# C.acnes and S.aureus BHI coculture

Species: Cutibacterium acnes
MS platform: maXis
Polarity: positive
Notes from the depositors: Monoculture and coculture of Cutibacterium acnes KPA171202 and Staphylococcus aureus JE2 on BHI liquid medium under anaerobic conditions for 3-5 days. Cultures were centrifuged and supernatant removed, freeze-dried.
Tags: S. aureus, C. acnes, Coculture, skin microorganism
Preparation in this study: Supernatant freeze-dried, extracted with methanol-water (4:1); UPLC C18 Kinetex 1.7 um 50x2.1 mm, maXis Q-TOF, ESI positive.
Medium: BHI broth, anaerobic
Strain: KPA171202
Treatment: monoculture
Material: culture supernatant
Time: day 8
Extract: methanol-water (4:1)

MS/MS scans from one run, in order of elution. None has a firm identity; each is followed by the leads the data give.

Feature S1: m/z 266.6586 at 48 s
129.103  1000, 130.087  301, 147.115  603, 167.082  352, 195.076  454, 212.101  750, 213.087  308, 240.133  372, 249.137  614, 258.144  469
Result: No formula scored well. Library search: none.

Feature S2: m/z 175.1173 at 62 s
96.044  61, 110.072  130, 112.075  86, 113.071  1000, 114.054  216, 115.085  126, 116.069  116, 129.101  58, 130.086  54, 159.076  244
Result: By mass alone: 130.086 C6H12NO2+, 129.101 C6H13N2O+, 114.054 C5H8NO2+, 113.071 C5H9N2O+. No formula scored well. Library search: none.

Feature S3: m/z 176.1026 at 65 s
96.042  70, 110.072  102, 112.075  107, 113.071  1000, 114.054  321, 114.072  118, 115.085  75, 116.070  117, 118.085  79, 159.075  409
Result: Tentatively Citrulline, NC(=O)NCCCC(N)C(=O)O (C6H13N3O3, [M+H]+). The call may need more than this one scan. Estimated probability 0.51.
Possible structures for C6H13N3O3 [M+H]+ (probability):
- Citrulline, NC(=O)NCCCC(N)C(=O)O 51%
- something else 49%
Peak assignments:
- m/z 113.071 C5H9N2O+ (CH5NO2 lost)
- m/z 114.054 C5H8NO2+ (CH6N2O lost)
- m/z 115.085 C5H11N2O+ (CH3NO2 lost)
- m/z 116.070 C5H10NO2+ (CH4N2O lost)
- m/z 118.085 C5H12NO2+ (CH2N2O lost)

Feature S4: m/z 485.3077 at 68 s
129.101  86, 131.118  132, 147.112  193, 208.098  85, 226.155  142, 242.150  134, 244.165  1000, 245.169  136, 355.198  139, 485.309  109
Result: Ion C22H41N6O6+, likely [M+H]+ of C22H40N6O6; structure open. Estimated probability 0.75.
Peak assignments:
- m/z 129.101 C6H13N2O+
- m/z 131.118 C6H15N2O+
- m/z 147.112 C6H15N2O2+
- m/z 242.150 C11H20N3O3+
- m/z 244.165 C11H22N3O3+
- m/z 485.309 C22H41N6O6+ precursor

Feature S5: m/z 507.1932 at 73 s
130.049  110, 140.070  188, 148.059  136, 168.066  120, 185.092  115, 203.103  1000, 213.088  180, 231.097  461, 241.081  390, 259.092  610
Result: Ion C19H31N4O12+, likely [M+H]+ of C19H30N4O12; structure open. Estimated probability 0.90.
Possible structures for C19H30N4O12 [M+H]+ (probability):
- CC(O)C(N)C(=O)NC(CCC(=O)O)C(=O)NC(CCC(=O)O)C(=O)NC(CCC(=O)O)C(=O)O (in silico) 13%
- something else 87%
Peak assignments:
- m/z 130.049 C5H8NO3+
- m/z 140.070 C7H10NO2+
- m/z 148.059 C5H10NO4+
- m/z 168.066 C8H10NO3+
- m/z 185.092 C8H13N2O3+
- m/z 203.103 C8H15N2O4+
- m/z 213.088 C12H11N3O+•
- m/z 231.097 C9H15N2O5+
- m/z 241.081 C10H13N2O5+
- m/z 259.092 C10H15N2O6+

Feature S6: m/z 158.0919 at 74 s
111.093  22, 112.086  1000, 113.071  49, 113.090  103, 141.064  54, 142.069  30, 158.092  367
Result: Tentative composition C6H12N3O2+. Another ion of the same compound would help confirm this. Estimated probability 0.73.
Peak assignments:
- m/z 112.086 C5H10N3+ (CH2O2 lost)
- m/z 113.071 C5H9N2O+ (CH3NO lost)
- m/z 158.092 C6H12N3O2+ precursor

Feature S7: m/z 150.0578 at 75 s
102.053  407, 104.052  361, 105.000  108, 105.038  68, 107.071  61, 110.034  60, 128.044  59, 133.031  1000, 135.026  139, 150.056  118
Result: Likely Methionine, CSCCC(N)C(=O)O (C5H11NO2S, [M+H]+). Class: Carboxylic acids and derivatives. Estimated probability 0.78.
Possible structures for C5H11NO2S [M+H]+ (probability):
- Methionine, CSCCC(N)C(=O)O 78%
- something else 22%
Peak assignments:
- m/z 104.052 C4H10NS+ (CH2O2 lost)
- m/z 105.000 C3H5O2S+ (C2H7N lost)
- m/z 133.031 C5H9O2S+ (NH3 lost)
- m/z 150.056 C5H12NO2S+ precursor

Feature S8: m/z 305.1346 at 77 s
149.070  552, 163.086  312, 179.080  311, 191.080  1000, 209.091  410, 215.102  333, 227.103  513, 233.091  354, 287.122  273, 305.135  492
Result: [M+H]+ of C12H20N2O7; probably Deoxyfructosazine, OCC(O)C(O)Cc1cnc(C(O)C(O)C(O)CO)cn1 or a near isomer. Class: Diazines. Estimated probability 0.74.
Possible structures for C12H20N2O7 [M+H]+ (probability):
- Deoxyfructosazine, OCC(O)C(O)Cc1cnc(C(O)C(O)C(O)CO)cn1 19%
- OCC(O)C(O)Cc1cncc(C(O)C(O)C(O)CO)n1 12%
- something else 69%
Peak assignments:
- m/z 149.070 C8H9N2O+
- m/z 163.086 C9H11N2O+
- m/z 179.080 C9H11N2O2+
- m/z 191.080 C10H11N2O2+
- m/z 209.091 C10H13N2O3+ (C2H8O4 lost)
- m/z 215.102 C9H15N2O4+ (C3H6O3 lost)
- m/z 233.091 C12H13N2O3+ (H8O4 lost)
- m/z 287.122 C12H19N2O6+ (H2O lost)
- m/z 305.135 C12H21N2O7+ precursor

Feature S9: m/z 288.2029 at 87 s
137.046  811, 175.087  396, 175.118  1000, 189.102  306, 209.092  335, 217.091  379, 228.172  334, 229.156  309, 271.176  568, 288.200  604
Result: Losses from the precursor: NH3 to 271.176. No formula scored well. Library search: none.

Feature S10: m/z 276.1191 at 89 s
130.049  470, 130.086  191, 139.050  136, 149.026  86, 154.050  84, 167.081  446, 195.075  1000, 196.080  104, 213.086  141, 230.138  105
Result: Ion C10H18N3O6+, likely [M+H]+ of C10H17N3O6; structure open. Class: Carboxylic acids and derivatives. Estimated probability 0.89.
Peak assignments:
- m/z 130.049 C5H8NO3+
- m/z 130.086 C6H12NO2+
- m/z 139.050 C6H7N2O2+
- m/z 154.050 C7H8NO3+
- m/z 167.081 C8H11N2O2+
- m/z 195.075 C9H11N2O3+ (CH7NO3 lost)
- m/z 213.086 C9H13N2O4+ (CH5NO2 lost)

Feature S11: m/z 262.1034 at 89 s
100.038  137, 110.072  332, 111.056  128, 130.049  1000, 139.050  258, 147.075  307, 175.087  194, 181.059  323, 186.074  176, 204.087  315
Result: By mass alone: 147.075 C5H11N2O3+, 130.049 C5H8NO3+. No formula scored well. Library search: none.

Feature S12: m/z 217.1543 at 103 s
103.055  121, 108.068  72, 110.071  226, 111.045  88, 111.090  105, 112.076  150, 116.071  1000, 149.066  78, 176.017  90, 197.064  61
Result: Tentative composition C10H21N2O3+. Class: Carboxylic acids and derivatives. Estimated probability 0.60.
Peak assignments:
- m/z 103.055 C8H7+
- m/z 111.090 C6H11N2+
- m/z 112.076 C6H10NO+
- m/z 116.071 C5H10NO2+

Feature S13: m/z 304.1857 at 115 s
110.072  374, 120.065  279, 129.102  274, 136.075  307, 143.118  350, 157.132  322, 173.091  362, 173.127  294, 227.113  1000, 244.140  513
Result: Ion C13H26N3O5+, likely [M+H]+ of C13H25N3O5; structure open. Estimated probability 0.81.
Peak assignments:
- m/z 120.065 C4H10NO3+
- m/z 129.102 C6H13N2O+
- m/z 136.075 C8H10NO+
- m/z 143.118 C7H15N2O+
- m/z 157.132 C8H17N2O+
- m/z 173.091 C7H13N2O3+
- m/z 173.127 C8H17N2O2+

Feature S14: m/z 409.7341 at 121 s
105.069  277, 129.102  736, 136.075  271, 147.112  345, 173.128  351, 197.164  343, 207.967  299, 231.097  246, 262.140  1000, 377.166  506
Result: By mass alone: 147.112 C6H15N2O2+, 136.075 C8H10NO+, 129.102 C6H13N2O+, 105.069 C8H9+. No formula scored well. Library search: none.

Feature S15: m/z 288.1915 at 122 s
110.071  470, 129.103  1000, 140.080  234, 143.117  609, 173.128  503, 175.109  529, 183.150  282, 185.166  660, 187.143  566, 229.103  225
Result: By mass alone: 143.117 C7H15N2O+, 110.071 C5H8N3+. No formula scored well. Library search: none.

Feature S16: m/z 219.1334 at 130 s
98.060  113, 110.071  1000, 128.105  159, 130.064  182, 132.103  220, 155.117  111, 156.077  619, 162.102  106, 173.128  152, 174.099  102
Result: Ion formula C9H19N2O4+; adduct and structure open. This scan alone may not settle the call.

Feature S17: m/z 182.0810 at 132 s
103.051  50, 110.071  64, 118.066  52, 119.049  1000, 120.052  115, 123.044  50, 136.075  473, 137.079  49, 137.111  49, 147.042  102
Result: [M+H]+ of C9H11NO3: Tyrosine, NC(Cc1ccc(O)cc1)C(=O)O. Class: Carboxylic acids and derivatives. This scan alone may not settle the call. Estimated probability 0.90.
Possible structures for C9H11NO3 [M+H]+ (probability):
- Tyrosine, NC(Cc1ccc(O)cc1)C(=O)O 90%
- something else 10%
Peak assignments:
- m/z 119.049 C8H7O+ (CH5NO2 lost)
- m/z 123.044 C7H7O2+ (C2H5NO lost)
- m/z 136.075 C8H10NO+ tyrosine immonium

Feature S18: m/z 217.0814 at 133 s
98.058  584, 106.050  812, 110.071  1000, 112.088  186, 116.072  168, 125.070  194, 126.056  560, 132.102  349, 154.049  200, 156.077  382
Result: Tentative composition C8H13N2O5+. This scan alone may not settle the call.

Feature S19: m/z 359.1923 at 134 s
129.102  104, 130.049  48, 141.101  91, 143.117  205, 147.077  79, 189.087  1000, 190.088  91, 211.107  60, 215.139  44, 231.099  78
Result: By mass alone: 143.117 C7H15N2O+, 129.102 C6H13N2O+. Candidate ion formulas, none certain: C15H27N4O6+, score 0.13. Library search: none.

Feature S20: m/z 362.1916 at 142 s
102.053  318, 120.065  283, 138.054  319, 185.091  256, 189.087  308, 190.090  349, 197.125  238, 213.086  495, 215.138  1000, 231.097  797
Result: [M+H]+ of C15H27N3O7; a weak lead is Glu-Leu-Thr, CC(C)CC(NC(=O)C(N)CCC(=O)O)C(=O)NC(C(=O)O)C(C)O or something close to it. Estimated probability 0.50.
Peak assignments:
- m/z 120.065 C4H10NO3+
- m/z 138.054 C7H8NO2+
- m/z 185.091 C8H13N2O3+
- m/z 213.086 C9H13N2O4+
- m/z 215.138 C10H19N2O3+
- m/z 231.097 C9H15N2O5+

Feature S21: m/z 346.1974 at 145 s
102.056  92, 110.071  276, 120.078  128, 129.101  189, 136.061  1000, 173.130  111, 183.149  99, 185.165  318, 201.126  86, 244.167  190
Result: By mass alone: 136.061 C5H6N5+, 129.101 C6H13N2O+. No formula scored well. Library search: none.

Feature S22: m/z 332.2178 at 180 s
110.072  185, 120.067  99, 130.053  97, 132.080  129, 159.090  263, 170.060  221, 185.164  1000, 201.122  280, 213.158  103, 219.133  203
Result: Tentative composition C15H30N3O5+. Estimated probability 0.80.
Possible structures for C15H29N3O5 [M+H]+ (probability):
- Leu-Val-Thr, CC(C)CC(N)C(=O)NC(C(=O)NC(C(=O)O)C(C)O)C(C)C 14%
- Val-Leu-Thr, CC(C)CC(NC(=O)C(N)C(C)C)C(=O)NC(C(=O)O)C(C)O 5%
- Ile-Val-Thr, CCC(C)C(N)C(=O)NC(C(=O)NC(C(=O)O)C(C)O)C(C)C 4%
- something else 77%
Peak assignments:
- m/z 132.080 C9H10N+
- m/z 159.090 C10H11N2+
- m/z 170.060 C11H8NO+
- m/z 185.164 C10H21N2O+
- m/z 201.122 C9H17N2O3+
- m/z 219.133 C9H19N2O4+

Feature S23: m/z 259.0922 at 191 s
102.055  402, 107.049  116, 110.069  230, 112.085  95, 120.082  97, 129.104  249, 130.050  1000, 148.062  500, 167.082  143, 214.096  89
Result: Tentative composition C10H15N2O6+. This scan alone may not settle the call. Estimated probability 0.80.
Peak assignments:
- m/z 102.055 C4H8NO2+
- m/z 107.049 C7H7O+
- m/z 130.050 C5H8NO3+
- m/z 148.062 C8H8N2O+•

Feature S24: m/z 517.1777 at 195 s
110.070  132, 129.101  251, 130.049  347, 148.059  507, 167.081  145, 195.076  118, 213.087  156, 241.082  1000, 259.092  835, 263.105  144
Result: Tentative composition C20H29N4O12+. Estimated probability 0.68.
Peak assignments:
- m/z 110.070 C5H8N3+
- m/z 129.101 C6H13N2O+
- m/z 130.049 C5H8NO3+
- m/z 148.059 C5H10NO4+
- m/z 167.081 C8H11N2O2+
- m/z 195.076 C9H11N2O3+
- m/z 213.087 C9H13N2O4+
- m/z 259.092 C10H15N2O6+
- m/z 263.105 C18H15O2+

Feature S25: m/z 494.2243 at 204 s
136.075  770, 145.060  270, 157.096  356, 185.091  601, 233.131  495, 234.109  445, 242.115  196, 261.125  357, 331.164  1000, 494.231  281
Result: [M+H]+ of C22H31N5O8; a weak lead is CC(NC(=O)CNC(=O)C(CO)NC(=O)C1CCCN1C(=O)C(N)Cc1ccc(O)cc1)C(=O)O or something close to it. Estimated probability 0.69.
Possible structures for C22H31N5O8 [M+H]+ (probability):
- CC(NC(=O)CNC(=O)C(CO)NC(=O)C1CCCN1C(=O)C(N)Cc1ccc(O)cc1)C(=O)O 69%
- something else 31%
Peak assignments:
- m/z 136.075 C8H10NO+
- m/z 145.060 C5H9N2O3+
- m/z 157.096 C7H13N2O2+
- m/z 185.091 C8H13N2O3+
- m/z 233.131 C18H17+
- m/z 261.125 C17H15N3+•
- m/z 331.164 C18H23N2O4+

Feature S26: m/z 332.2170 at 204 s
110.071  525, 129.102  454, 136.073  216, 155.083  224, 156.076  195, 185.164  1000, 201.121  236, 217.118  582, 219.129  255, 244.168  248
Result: Tentative composition C15H30N3O5+. Estimated probability 0.66.
Possible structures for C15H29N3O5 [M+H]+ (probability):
- Thr-Val-Leu, CC(C)CC(NC(=O)C(NC(=O)C(N)C(C)O)C(C)C)C(=O)O 9%
- Leu-Val-Thr, CC(C)CC(N)C(=O)NC(C(=O)NC(C(=O)O)C(C)O)C(C)C 4%
- something else 87%
Peak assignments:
- m/z 110.071 C5H8N3+
- m/z 129.102 C6H13N2O+
- m/z 156.076 C6H10N3O2+
- m/z 185.164 C10H21N2O+
- m/z 217.118 C9H17N2O4+

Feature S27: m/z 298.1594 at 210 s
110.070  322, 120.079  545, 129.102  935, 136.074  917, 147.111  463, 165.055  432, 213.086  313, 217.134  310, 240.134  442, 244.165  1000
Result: By mass alone: 147.111 C6H15N2O2+, 129.102 C6H13N2O+. No formula scored well. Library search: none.

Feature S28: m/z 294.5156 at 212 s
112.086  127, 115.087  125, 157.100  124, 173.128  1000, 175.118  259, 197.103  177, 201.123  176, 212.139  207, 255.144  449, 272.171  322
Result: No formula scored well. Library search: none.

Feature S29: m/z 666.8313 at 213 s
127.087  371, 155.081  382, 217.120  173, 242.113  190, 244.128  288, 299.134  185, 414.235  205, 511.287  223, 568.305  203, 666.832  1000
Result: By mass alone: 155.081 C7H11N2O2+, 127.087 C6H11N2O+. No formula scored well. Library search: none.

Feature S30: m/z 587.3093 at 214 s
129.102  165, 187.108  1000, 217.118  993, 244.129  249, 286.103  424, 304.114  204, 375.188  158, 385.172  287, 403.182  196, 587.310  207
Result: By mass alone: 129.102 C6H13N2O+. No formula scored well. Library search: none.

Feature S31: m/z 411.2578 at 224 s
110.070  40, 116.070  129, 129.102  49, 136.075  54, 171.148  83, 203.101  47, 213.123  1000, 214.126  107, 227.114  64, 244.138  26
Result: [M+H]+ of C20H34N4O5; probably CC(C)C(N)C(=O)NC(C(=O)N1CCCC1C(=O)N1CCCC1C(=O)O)C(C)C or a near isomer. Class: Polypeptides. Estimated probability 0.76.
Possible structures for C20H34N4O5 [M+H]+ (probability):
- CC(C)C(N)C(=O)NC(C(=O)N1CCCC1C(=O)N1CCCC1C(=O)O)C(C)C 76%
- something else 24%
Peak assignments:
- m/z 116.070 C5H10NO2+
- m/z 129.102 C6H13N2O+
- m/z 136.075 C8H10NO+
- m/z 171.148 C9H19N2O+
- m/z 203.101 C8H15N2O4+
- m/z 213.123 C10H17N2O3+
- m/z 227.114 C9H15N4O3+

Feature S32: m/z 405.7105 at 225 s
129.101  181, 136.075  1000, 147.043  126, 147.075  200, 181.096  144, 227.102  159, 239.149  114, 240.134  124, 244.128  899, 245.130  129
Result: By mass alone: 147.075 C5H11N2O3+. No formula scored well. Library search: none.

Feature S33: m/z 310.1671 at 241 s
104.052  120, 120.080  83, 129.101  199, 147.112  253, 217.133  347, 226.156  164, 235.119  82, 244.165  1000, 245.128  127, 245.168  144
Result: By mass alone: 120.080 C8H10N+. No formula scored well. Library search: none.

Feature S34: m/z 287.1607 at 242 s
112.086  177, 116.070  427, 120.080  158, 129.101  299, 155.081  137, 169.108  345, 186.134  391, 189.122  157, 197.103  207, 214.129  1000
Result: By mass alone: 169.108 C7H13N4O+, 155.081 C7H11N2O2+, 120.080 C8H10N+, 116.070 C5H10NO2+, 112.086 C5H10N3+. No formula scored well. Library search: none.
